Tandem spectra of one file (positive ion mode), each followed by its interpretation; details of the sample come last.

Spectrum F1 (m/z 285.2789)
[285.2778,100] <C18H37O2+ precursor>
[71.0851,57] <C5H11+>
[85.1006,56] <C6H13+>
[89.0591,47]
[103.0748,43] <C5H11O2+>
[57.0702,34] <C4H9+>
[83.0850,25] <C6H11+>
[267.1742,24]
[117.0905,23] <C6H13O2+>
[97.1006,22] <C7H13+>
[121.0643,21]
[69.0694,21] <C5H9+>
[95.0850,18] <C7H11+>
[135.1160,17] <C10H15+>
[81.0694,16] <C6H9+>
[121.1005,15] <C9H13+>
[139.1112,14] <C9H15O+>
[149.1321,14] <C11H17+>
[109.1004,14] <C8H13+>
[211.0748,14]
[125.0955,13] <C8H13O+>
[257.1530,13]
[131.1065,12] <C7H15O2+>
[101.0590,11] <C5H9O2+>
[111.0797,11] <C7H11O+>
[225.1270,11]
[267.1376,10]
[239.1433,10]
ID: Tentatively stearic acid, CCCCCCCCCCCCCCCCCC(=O)O or a related isomer (C18H36O2, [M+H]+). Class: Fatty Acyls. Eluted at 0.0 min.
Ranked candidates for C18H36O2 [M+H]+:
  stearic acid, CCCCCCCCCCCCCCCCCC(=O)O 52%
  7,15-dimethylhexadecanoic acid, CC(C)CCCCCCCC(C)CCCCCC(=O)O 3%
  10,15-dimethylhexadecanoic acid, CC(C)CCCCC(C)CCCCCCCCC(=O)O 3%
  other 42%

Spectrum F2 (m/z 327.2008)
[89.0591,100] <C4H9O2+>
[133.0853,95] <C6H13O3+>
[327.1972,34] <C14H31O8+ precursor>
[91.0536,19] <C7H7+>
[177.1115,17] <C8H17O4+>
[295.0951,16]
[253.0854,10]
[71.0851,8] <C5H11+>
[107.0697,7] <C4H11O3+>
[98.9835,7]
[185.0255,7]
[85.1007,6] <C6H13+>
[57.0694,6] <C4H9+>
[267.1016,6]
[105.0693,4]
[199.0418,4]
[309.1865,4]
[171.0102,4]
[283.1742,3]
[159.0106,3]
[239.1452,3]
[281.1547,3]
[151.0959,3]
[87.0434,2]
[119.0852,2]
ID: Likely heptaethylene glycol, OCCOCCOCCOCCOCCOCCOCCO or a close isomer (C14H30O8, [M+H]+). Eluted at 0.0 min.
Ranked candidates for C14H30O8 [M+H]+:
  heptaethylene glycol, OCCOCCOCCOCCOCCOCCOCCO 44%
  other 56%

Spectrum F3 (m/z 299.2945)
[299.2937,100] <C19H39O2+ precursor>
[91.0537,16]
[85.1007,13] <C6H13+>
[103.0748,12] <C5H11O2+>
[71.0851,11] <C5H11+>
[117.0905,8] <C6H13O2+>
[57.0695,8] <C4H9+>
[281.1543,7]
[83.0851,6] <C6H11+>
[97.1007,6] <C7H13+>
[159.0106,5]
[69.0695,5] <C5H9+>
[135.1164,5] <C10H15+>
[149.1320,4] <C11H17+>
[121.1008,4] <C9H13+>
[185.0260,4]
[95.0851,4] <C7H11+>
[139.1113,4] <C9H15O+>
[131.1062,4] <C7H15O2+>
[105.0695,4]
[125.0956,3] <C8H13O+>
[253.1945,3]
[111.0801,3] <C7H11O+>
[177.0213,3]
[163.1475,3] <C12H19+>
[81.0695,3] <C6H9+>
[109.1008,3] <C8H13+>
[97.0643,3] <C6H9O+>
ID: Likely formula C19H38O2 ([M+H]+, ion C19H39O2+). Eluted at 0.0 min.
Ranked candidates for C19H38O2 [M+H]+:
  Methyl stearate, CCCCCCCCCCCCCCCCCC(=O)OC 20%
  other 80%

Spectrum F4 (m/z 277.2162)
[277.2153,100] <C18H29O2+ precursor>
[259.1312,15]
[231.1370,14]
[193.0489,14]
[135.1161,12] <C10H15+>
[217.1211,11]
[259.2040,10] <C18H27O+ (loss of H2O)>
[149.1318,9] <C11H17+>
[121.1005,8] <C9H13+>
[259.1676,8]
[231.1005,6]
[235.1679,6] <C15H23O2+ (loss of C3H6)>
[107.0849,6] <C8H11+>
[133.1005,6] <C10H13+>
[137.0592,6] <C8H9O2+>
[147.1160,5] <C11H15+>
[95.0850,5] <C7H11+>
[231.1721,5]
[161.1319,5] <C12H17+>
[93.0693,5] <C7H9+>
[189.1267,5] <C13H17O+ (loss of C5H12O)>
[221.1521,5] <C14H21O2+ (loss of C4H8)>
[163.1472,5] <C12H19+>
[203.1058,5]
[171.1161,4]
[259.0944,4]
[175.1107,4] <C12H15O+>
[207.1374,4] <C13H19O2+ (loss of C5H10)>
ID: Composition C18H29O2+; not identified further. Eluted at 0.2 min.

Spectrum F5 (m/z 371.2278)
[89.0592,100] <C4H9O2+>
[133.0854,82] <C6H13O3+>
[261.1844,17]
[339.2670,16]
[215.1789,16]
[135.1161,15] <C10H15+>
[149.1319,15] <C11H17+>
[235.1686,14] <C15H23O2+>
[177.1115,14] <C8H17O4+>
[275.1999,13]
[161.1320,12] <C12H17+>
[201.1633,11] <C15H21+>
[147.1163,11] <C11H15+>
[229.1938,10]
[321.2564,9]
[289.2149,9]
[109.1004,9] <C8H13+>
[163.1478,9] <C12H19+>
[175.1476,8] <C13H19+>
[107.0698,8] <C4H11O3+>
[249.1838,8]
[189.1628,8] <C14H21+>
[115.0749,8] <C6H11O2+>
[209.1528,7] <C13H21O2+>
[243.2094,7]
[203.1792,7] <C15H23+>
[121.1006,7] <C9H13+>
[263.1998,6]
ID: Likely Octaethylene glycol, OCCOCCOCCOCCOCCOCCOCCOCCO or a close isomer (C16H34O9, [M+H]+). Eluted at 0.3 min.
Ranked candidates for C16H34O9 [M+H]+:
  Octaethylene glycol, OCCOCCOCCOCCOCCOCCOCCOCCO 30%
  other 70%

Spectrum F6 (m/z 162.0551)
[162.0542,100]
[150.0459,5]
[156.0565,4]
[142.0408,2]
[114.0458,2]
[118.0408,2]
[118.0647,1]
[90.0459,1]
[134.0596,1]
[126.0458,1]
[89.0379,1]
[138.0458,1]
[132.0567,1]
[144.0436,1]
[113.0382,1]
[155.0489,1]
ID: Composition C9H8NO2+; not identified further. Eluted at 0.3 min.

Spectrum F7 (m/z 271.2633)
[271.2627,100] <C17H35O2+ precursor>
[253.1945,15]
[103.0749,14] <C5H11O2+>
[211.0748,8]
[117.0905,7] <C6H13O2+>
[243.1734,7]
[71.0852,6] <C5H11+>
[83.0850,6] <C6H11+>
[253.1586,5]
[253.1227,5]
[85.1007,5] <C6H13+>
[69.0695,4] <C5H9+>
[121.1009,4] <C9H13+>
[95.0850,4] <C7H11+>
[97.1006,4] <C7H13+>
[149.1323,4] <C11H17+>
[243.1379,4]
[211.1476,4]
[253.0870,4]
[57.0702,4] <C4H9+>
[201.0911,4]
[131.1060,3] <C7H15O2+>
[225.1632,3]
[111.0800,3] <C7H11O+>
[135.1170,3] <C10H15+>
[81.0695,3] <C6H9+>
[159.1167,3]
[225.1269,3]
ID: Composition C17H35O2+; not identified further. Class: Fatty Acyls. Eluted at 0.3 min.

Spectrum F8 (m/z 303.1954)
[303.1936,100] <C19H27O3+ precursor>
[285.1471,59]
[257.1527,38] <C17H21O2+ (loss of C2H6O)>
[285.1827,28] <C19H25O2+ (loss of H2O)>
[267.1736,14] <C19H23O+ (loss of 2 H2O)>
[243.1367,11] <C16H19O2+ (loss of C3H8O)>
[177.0541,7] <C10H9O3+>
[97.0639,7] <C6H9O+>
[201.1268,6] <C14H17O+>
[243.1005,5]
[257.1883,5] <C18H25O+ (loss of CH2O2)>
[207.0645,5]
[285.1123,4]
[243.1720,4]
[229.1203,4] <C15H17O2+ (loss of C4H10O)>
[109.0641,4] <C7H9O+>
[271.0956,4]
[239.1781,4] <C18H23+ (loss of CH2O2 + H2O)>
[215.1417,4] <C15H19O+ (loss of C4H8O2)>
[239.1427,4] <C17H19O+ (loss of C2H8O2)>
[285.2183,4]
[271.1691,4]
[215.1039,4]
[159.1165,3] <C12H15+>
[229.1568,3] <C16H21O+ (loss of C3H6O2)>
[229.1939,3] <C17H25+ (loss of C2H2O3)>
[257.1165,3]
[173.1315,3] <C13H17+>
ID: Composition C19H27O3+; not identified further. Eluted at 0.4 min.
Ranked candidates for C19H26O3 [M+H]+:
  formestane, CC12CCC3C(CCC4=C(O)C(=O)CCC43C)C1CCC2=O 5%
  9alpha-hydroxy-androst-4-ene-3,17-dione, CC12CCC3(O)C(CCC4=CC(=O)CCC43C)C1CCC2=O 5%
  CC12CCC3C(CC=C4CC(=O)CCC43C)C1CC(O)C2=O 4%
  CC12CCC3C(CCC4=CC(=O)CCC43C)C1CC(=O)OC2 3%
  other 83%

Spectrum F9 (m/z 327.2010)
[89.0591,100] <C4H9O2+>
[133.0853,92] <C6H13O3+>
[327.1973,31] <C14H31O8+ precursor>
[91.0536,19] <C7H7+>
[177.1115,17] <C8H17O4+>
[295.0954,14]
[253.0852,9]
[185.0259,8]
[107.0697,8] <C4H11O3+>
[98.9836,8]
[71.0851,6] <C5H11+>
[267.1009,6]
[85.1005,5] <C6H13+>
[105.0693,5] <C8H9+>
[57.0695,5] <C4H9+>
[309.1855,4]
[199.0423,4]
[171.0100,4]
[239.1465,3]
[283.1742,3]
[159.0106,3]
[87.0436,3]
[119.0852,2]
[281.1528,2]
[309.1491,2]
[151.0961,2]
ID: Likely heptaethylene glycol, OCCOCCOCCOCCOCCOCCOCCO or a close isomer (C14H30O8, [M+H]+). Eluted at 0.4 min.
Ranked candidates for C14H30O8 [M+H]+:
  heptaethylene glycol, OCCOCCOCCOCCOCCOCCOCCO 44%
  other 56%

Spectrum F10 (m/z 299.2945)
[299.2936,100] <C19H39O2+ precursor>
[91.0537,17]
[85.1007,13] <C6H13+>
[103.0749,12] <C5H11O2+>
[71.0851,11] <C5H11+>
[57.0701,8] <C4H9+>
[281.1549,8]
[117.0905,7] <C6H13O2+>
[83.0850,6] <C6H11+>
[159.0106,6]
[97.1006,6] <C7H13+>
[95.0850,5] <C7H11+>
[69.0695,5] <C5H9+>
[135.1165,4] <C10H15+>
[105.0693,4]
[149.1321,4] <C11H17+>
[121.1007,4] <C9H13+>
[125.0955,4] <C8H13O+>
[109.1008,3] <C8H13+>
[107.0850,3] <C8H11+>
[177.0210,3]
[131.1062,3] <C7H15O2+>
[139.1111,3] <C9H15O+>
[185.0263,3]
[97.0643,3] <C6H9O+>
[81.0693,3] <C6H9+>
[253.1582,3]
[111.0800,3] <C7H11O+>
ID: Likely formula C19H38O2 ([M+H]+, ion C19H39O2+). Eluted at 0.4 min.
Ranked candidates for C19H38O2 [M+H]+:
  Methyl stearate, CCCCCCCCCCCCCCCCCC(=O)OC 20%
  other 80%

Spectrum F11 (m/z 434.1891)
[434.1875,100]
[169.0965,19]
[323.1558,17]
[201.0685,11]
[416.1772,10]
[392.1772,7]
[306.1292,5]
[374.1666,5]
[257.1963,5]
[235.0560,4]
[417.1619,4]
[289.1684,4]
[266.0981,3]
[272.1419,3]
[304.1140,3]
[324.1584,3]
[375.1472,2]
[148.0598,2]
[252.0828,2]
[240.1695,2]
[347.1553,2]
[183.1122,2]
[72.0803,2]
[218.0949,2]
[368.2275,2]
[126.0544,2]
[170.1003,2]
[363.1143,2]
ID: Precursor loses H2O to 416.1772, C2H2O to 392.1772, C2H4O2 to 374.1666. By mass alone: 169.0965 C8H13N2O2+, 148.0598 C5H10NO4+, 126.0544 C6H8NO2+, 72.0803 C4H10N+. Ranked ion formulas (unconfirmed): C25H28N3O2S+ (85% of fragment height). Eluted at 0.6 min.

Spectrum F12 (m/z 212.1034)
[212.1026,100] <C9H14N3O3+ precursor>
[166.0969,15] <C8H12N3O+ (loss of CH2O2)>
[194.0924,7] <C9H12N3O2+ (loss of H2O)>
[194.1157,2]
[126.0907,2] <C7H12NO+ (loss of C2H2N2O2)>
[166.1219,1]
[184.1074,1] <C8H14N3O2+ (loss of CO)>
[153.0547,1] <C8H9O3+ (loss of CH5N3)>
[195.0641,1]
[180.0640,1]
[149.0594,1]
ID: Likely formula C9H13N3O3 ([M+H]+, ion C9H14N3O3+). Eluted at 1.0 min.

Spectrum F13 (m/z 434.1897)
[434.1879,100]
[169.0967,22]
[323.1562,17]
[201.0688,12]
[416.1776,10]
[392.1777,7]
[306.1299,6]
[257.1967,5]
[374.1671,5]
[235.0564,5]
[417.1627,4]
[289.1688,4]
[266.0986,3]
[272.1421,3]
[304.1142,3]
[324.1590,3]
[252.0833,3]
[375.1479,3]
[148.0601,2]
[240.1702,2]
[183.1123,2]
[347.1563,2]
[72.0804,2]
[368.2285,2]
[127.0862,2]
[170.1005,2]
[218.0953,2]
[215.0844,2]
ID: Precursor loses H2O to 416.1776, C2H2O to 392.1777, C2H4O2 to 374.1671. Ranked ion formulas (unconfirmed): C25H28N3O2S+ (84% of fragment height); C19H29N3NaO7+ (85% of fragment height). The first would be C25H27N3O2S as [M+H]+. Under C25H28N3O2S+: fragments: 417.1627 C25H25N2O2S+, 416.1776 C25H26N3OS+, 392.1777 C23H26N3OS+, 374.1671 C23H24N3S+, 347.1563 C22H23N2S+, 323.1562 C20H23N2S+, 306.1299 C20H20NS+, 304.1142 C20H18NS+, 289.1688 C20H21N2+, 266.0986 C17H16NS+, 252.0833 C16H14NS+, 235.0564 C16H11S+, 183.1123 C9H15N2O2+, 169.0967 C8H13N2O2+, 127.0862 C6H11N2O+, 72.0804 C4H10N+. Eluted at 1.0 min.

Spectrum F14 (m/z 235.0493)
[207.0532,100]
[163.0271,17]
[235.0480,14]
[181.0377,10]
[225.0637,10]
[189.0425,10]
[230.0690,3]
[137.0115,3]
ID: Likely metal adduct ion. Eluted at 1.0 min.

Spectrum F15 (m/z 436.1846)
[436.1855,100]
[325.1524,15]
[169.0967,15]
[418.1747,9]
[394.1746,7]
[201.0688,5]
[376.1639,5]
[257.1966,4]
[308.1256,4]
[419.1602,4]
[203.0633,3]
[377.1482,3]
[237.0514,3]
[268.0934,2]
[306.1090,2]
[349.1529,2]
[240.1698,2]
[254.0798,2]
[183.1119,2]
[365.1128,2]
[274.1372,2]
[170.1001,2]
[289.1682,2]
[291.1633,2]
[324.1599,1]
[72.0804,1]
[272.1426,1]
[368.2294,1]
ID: By mass alone: 169.0967 C8H13N2O2+, 72.0804 C4H10N+. Eluted at 1.0 min.

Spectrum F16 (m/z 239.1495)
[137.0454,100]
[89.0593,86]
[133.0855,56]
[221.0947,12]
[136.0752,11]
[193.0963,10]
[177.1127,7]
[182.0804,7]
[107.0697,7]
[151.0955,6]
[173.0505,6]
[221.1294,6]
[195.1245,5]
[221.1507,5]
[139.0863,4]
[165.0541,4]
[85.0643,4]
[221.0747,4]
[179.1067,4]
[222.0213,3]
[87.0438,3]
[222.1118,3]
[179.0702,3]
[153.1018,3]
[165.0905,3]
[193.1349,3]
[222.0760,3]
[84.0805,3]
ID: By mass alone: 137.0454 C5H5N4O+, 136.0752 C8H10NO+, 133.0855 C6H13O3+, 107.0697 C4H11O3+, 89.0593 C4H9O2+. Eluted at 1.0 min.

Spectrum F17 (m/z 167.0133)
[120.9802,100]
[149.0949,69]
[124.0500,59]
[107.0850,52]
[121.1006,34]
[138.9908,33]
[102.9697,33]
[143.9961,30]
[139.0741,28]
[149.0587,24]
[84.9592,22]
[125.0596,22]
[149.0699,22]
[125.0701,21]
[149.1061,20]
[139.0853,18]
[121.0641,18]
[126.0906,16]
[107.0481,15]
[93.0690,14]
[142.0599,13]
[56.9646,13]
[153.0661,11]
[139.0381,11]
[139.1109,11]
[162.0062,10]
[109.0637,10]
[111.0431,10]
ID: Likely inorganic or metal-containing ion. This scan alone may not settle the call. Eluted at 1.1 min.

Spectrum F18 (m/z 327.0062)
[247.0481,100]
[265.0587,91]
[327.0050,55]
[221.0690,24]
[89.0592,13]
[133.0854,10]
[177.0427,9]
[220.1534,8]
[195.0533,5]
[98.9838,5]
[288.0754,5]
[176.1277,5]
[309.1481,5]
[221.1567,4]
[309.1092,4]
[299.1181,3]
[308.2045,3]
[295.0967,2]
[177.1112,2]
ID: Precursor loses SO3 to 247.0481. By mass alone: 89.0592 C4H9O2+. Eluted at 1.1 min.

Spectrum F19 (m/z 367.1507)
[230.0804,100] <C13H12NO3+>
[247.1069,56] <C13H15N2O3+>
[229.0964,50] <C13H13N2O2+>
[332.1117,41] <C17H18NO6+ (loss of H2O + NH3)>
[367.1501,37] <C17H23N2O7+ precursor>
[188.0701,25] <C11H10NO2+>
[350.1226,25] <C17H20NO7+ (loss of NH3)>
[189.0686,25] <C15H9+>
[144.0802,22] <C10H10N+>
[202.0856,22] <C12H12NO2+>
[258.1117,21] <C15H16NO3+>
[276.1219,17] <C15H18NO4+ (loss of C2H5NO3)>
[160.0422,16]
[156.0803,15] <C11H10N+>
[314.1010,15] <C17H16NO5+ (loss of 2 H2O + NH3)>
[284.0909,12] <C16H14NO4+ (loss of CH9NO3)>
[205.0966,10] <C11H13N2O2+>
[294.1325,10] <C15H20NO5+ (loss of C2H3NO2)>
[349.1392,9]
[254.0799,9] <C15H12NO3+>
[331.1279,9] <C17H19N2O5+ (loss of 2 H2O)>
[296.0909,8] <C17H14NO4+ (loss of H9NO3)>
[271.1073,8] <C15H15N2O3+ (loss of C2H8O4)>
[323.1042,7]
[184.0747,7] <C12H10NO+>
[201.1019,6] <C12H13N2O+>
[130.0645,5] <C9H8N+>
[228.0649,5]
ID: Likely 1-beta-D-Glucopyranosyl-L-tryptophan, NC(Cc1cn(C2OC(CO)C(O)C(O)C2O)c2ccccc12)C(=O)O or a close isomer (C17H22N2O7, [M+H]+). Eluted at 1.2 min.
Ranked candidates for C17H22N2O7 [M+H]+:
  Tryptophan 2-C-mannoside, NC(Cc1c(C2OC(CO)C(O)C(O)C2O)[nH]c2ccccc12)C(=O)O 30%
  O=C(O)C1Cc2c([nH]c3ccccc23)C(C(O)C(O)C(O)C(O)CO)N1 12%
  1-beta-D-Glucopyranosyl-L-tryptophan, NC(Cc1cn(C2OC(CO)C(O)C(O)C2O)c2ccccc12)C(=O)O 10%
  other 48%

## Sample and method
Source given for the study: environmental samples
Instrument: LTQ Orbitrap Elite
Study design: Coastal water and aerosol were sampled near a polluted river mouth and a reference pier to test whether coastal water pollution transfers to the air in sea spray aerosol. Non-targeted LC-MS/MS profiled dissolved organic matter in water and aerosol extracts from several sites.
Sample metadata: setting: river water (Tijuana River); site: Tijuana River; method: LC-MS/MS positive mode, LTQ Orbitrap Elite; extract: PPL solid-phase extraction; latitude and longitude as deposited: 32.55 N, 117.08 W; material: seawater or river water
Dataset: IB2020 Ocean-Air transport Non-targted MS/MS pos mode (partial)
